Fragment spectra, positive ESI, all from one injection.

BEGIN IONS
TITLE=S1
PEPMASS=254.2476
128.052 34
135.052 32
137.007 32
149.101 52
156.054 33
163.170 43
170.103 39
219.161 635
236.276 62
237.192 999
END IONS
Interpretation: The ion is C16H32NO+. This scan alone may not settle the call. Some main peaks are unassigned, so the spectrum may be mixed. RT = 2037 s

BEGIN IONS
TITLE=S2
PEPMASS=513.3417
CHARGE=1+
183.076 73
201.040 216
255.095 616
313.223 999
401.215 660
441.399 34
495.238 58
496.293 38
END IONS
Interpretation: Tentative composition C28H49O8+. This scan alone may not settle the call. RT = 2040 s

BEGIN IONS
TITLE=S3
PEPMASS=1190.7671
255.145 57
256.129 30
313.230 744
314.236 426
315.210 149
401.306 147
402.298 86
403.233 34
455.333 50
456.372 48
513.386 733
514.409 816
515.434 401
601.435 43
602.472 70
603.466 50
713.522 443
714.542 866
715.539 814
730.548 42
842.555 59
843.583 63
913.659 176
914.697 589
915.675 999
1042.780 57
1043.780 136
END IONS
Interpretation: Tentative composition C63H106N5O16+. The selected precursor is its M+2 isotope peak. (p = 0.62). RT = 2090 s

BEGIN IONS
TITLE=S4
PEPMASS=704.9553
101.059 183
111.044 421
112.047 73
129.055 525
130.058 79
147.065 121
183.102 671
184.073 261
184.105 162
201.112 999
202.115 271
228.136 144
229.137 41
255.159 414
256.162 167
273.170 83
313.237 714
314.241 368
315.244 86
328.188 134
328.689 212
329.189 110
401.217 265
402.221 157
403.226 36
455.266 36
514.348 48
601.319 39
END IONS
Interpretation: Low-mass fragments fit 129.055 C6H9O3+, 111.044 C6H7O2+, 101.059 C5H9O2+. RT = 2125 s

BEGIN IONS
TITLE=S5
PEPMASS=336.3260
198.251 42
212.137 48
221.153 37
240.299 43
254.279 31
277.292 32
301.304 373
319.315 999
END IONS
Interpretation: The ion is C22H42NO+. This scan alone may not settle the call. Some main peaks are unassigned, so the spectrum may be mixed. RT = 2127 s

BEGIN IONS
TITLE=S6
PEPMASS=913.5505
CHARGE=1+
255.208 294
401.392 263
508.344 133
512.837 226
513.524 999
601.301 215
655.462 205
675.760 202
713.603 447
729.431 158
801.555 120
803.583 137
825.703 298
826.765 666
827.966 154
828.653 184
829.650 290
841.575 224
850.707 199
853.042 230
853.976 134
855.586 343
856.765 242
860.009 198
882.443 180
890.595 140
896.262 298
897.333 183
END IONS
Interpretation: Tentative composition C48H81O16+. Some main peaks are unassigned, so the spectrum may be mixed. RT = 2144 s

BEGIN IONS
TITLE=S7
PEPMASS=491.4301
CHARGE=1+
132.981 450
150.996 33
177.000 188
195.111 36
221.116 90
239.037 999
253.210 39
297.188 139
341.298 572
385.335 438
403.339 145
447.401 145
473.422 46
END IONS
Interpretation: The ion is C28H59O6+. This scan alone may not settle the call. Some main peaks are unassigned, so the spectrum may be mixed. RT = 2197 s

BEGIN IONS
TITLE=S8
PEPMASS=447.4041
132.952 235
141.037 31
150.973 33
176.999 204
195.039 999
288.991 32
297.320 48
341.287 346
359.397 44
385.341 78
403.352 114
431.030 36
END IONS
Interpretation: The ion is C26H55O5+. This scan alone may not settle the call. Some main peaks are unassigned, so the spectrum may be mixed. RT = 2270 s

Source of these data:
Source: Homo sapiens
MS platform: LTQ Orbitrap Velos
Study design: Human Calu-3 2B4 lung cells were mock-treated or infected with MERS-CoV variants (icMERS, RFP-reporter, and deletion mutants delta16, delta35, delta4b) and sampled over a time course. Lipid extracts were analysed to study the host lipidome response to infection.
Sample: time: 12 hours; method: lipidomics, positive mode; material: Calu-3 2B4 cells; treatment: icMERS-CoV infection
Data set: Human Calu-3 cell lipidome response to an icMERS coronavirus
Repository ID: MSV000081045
